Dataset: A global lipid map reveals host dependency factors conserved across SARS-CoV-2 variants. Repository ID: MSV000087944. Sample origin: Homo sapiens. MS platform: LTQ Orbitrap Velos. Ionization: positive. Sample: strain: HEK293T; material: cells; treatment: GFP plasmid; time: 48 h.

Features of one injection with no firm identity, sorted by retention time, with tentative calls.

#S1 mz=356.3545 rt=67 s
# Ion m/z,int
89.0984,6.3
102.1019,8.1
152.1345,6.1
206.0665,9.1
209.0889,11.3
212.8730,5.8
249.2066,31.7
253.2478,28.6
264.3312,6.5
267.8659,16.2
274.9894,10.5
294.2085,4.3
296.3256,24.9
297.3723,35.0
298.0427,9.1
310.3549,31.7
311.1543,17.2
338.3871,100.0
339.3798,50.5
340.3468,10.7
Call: The ion is C22H46NO2+. This scan alone may not settle the call. Some main peaks are unassigned, so the spectrum may be mixed.

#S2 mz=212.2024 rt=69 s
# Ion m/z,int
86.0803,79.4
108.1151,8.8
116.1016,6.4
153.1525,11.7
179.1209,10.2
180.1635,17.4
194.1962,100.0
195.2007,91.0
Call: Best ion formula, uncertain: C13H26NO+. This scan alone may not settle the call. Some main peaks are unassigned, so the spectrum may be mixed.

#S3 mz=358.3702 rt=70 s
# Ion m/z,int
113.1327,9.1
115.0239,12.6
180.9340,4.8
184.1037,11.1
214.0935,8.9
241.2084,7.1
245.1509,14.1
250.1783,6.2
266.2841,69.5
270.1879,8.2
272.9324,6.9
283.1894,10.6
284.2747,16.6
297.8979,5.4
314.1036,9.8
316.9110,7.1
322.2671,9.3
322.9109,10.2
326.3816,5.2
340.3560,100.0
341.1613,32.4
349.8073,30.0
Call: Best ion formula, uncertain: C22H48NO2+. This scan alone may not settle the call. Some main peaks are unassigned, so the spectrum may be mixed.

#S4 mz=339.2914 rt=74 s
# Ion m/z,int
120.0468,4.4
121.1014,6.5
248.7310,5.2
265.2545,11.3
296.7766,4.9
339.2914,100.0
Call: C21H39O3+; most likely C21H38O3 as [M+H]+. No structure assigned.
Annotated peaks: 339.2914 C21H39O3+ precursor; 265.2545 C18H33O+ loss of C3H6O2; 121.1014 C9H13+
Chance of each structure for C21H38O3 [M+H]+: Glycidyl oleate, CCCCCCCCC=CCCCCCCCC(=O)OCC1CO1, p=30%; propanoyl (Z)-octadec-9-enoate, CCCCCCCCC=CCCCCCCCC(=O)OC(=O)CC, p=4%; something else, p=66%

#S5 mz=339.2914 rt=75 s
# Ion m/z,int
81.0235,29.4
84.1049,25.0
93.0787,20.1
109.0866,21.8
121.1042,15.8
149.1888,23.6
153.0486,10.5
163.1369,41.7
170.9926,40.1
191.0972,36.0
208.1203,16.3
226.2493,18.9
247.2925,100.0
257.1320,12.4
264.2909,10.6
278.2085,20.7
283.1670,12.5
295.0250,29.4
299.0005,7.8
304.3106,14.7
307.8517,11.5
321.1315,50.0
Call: The ion is C21H39O3+. This scan alone may not settle the call. Some main peaks are unassigned, so the spectrum may be mixed.

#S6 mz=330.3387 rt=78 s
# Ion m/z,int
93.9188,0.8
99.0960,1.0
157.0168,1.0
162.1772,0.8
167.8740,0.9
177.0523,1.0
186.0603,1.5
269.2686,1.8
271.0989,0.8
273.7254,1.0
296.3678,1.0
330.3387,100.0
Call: Best ion formula, uncertain: C20H44NO2+. This scan alone may not settle the call.

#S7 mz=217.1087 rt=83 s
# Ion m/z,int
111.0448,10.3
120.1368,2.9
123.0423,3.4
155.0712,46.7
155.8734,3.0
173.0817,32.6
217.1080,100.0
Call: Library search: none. Ranked ion formulas (unconfirmed): C10H17O5+ 0.25. By mass alone: 173.0817 C8H13O4+, 155.0712 C8H11O3+, 111.0448 C6H7O2+.

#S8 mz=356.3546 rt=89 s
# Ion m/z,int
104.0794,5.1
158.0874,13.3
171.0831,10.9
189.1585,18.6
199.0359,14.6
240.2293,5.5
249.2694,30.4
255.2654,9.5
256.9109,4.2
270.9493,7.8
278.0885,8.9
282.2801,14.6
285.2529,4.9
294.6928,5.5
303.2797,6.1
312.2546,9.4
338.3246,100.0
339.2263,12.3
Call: Best ion formula, uncertain: C22H46NO2+. This scan alone may not settle the call. Some main peaks are unassigned, so the spectrum may be mixed.

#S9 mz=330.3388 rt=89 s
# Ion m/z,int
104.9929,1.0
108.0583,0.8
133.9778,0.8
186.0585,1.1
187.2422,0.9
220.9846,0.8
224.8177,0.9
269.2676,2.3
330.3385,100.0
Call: The ion is C20H44NO2+. This scan alone may not settle the call.

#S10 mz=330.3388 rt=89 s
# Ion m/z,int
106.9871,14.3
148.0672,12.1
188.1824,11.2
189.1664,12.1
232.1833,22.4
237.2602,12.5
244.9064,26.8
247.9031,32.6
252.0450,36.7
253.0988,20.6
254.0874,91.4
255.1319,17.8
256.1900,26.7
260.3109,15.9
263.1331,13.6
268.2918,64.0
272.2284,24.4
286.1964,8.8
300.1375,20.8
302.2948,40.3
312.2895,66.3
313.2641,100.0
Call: Best ion formula, uncertain: C20H44NO2+. This scan alone may not settle the call. Some main peaks are unassigned, so the spectrum may be mixed.

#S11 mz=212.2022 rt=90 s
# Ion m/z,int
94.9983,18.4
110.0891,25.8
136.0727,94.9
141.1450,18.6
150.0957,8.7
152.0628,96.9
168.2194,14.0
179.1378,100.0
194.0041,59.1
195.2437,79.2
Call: Best ion formula, uncertain: C13H26NO+. Some main peaks are unassigned, so the spectrum may be mixed.

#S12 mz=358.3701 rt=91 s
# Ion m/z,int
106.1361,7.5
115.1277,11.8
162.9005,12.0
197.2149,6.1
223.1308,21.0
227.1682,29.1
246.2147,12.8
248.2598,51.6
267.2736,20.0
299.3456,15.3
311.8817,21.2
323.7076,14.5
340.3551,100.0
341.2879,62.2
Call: The ion is C22H48NO2+. This scan alone may not settle the call. Some main peaks are unassigned, so the spectrum may be mixed.

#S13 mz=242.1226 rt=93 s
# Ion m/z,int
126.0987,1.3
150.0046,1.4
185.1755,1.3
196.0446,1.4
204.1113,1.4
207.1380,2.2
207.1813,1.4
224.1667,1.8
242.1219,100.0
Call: Best ion formula, uncertain: C12H20NO2S+. This scan alone may not settle the call.

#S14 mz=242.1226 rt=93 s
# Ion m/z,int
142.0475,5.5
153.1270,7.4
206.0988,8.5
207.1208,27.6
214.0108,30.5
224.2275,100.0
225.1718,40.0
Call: Best ion formula, uncertain: C12H20NO2S+. This scan alone may not settle the call. Some main peaks are unassigned, so the spectrum may be mixed.

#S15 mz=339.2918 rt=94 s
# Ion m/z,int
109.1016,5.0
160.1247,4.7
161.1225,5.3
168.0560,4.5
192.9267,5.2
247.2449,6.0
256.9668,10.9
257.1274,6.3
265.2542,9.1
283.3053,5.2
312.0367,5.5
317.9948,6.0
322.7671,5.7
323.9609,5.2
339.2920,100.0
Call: Best ion formula, uncertain: C21H39O3+. This scan alone may not settle the call.
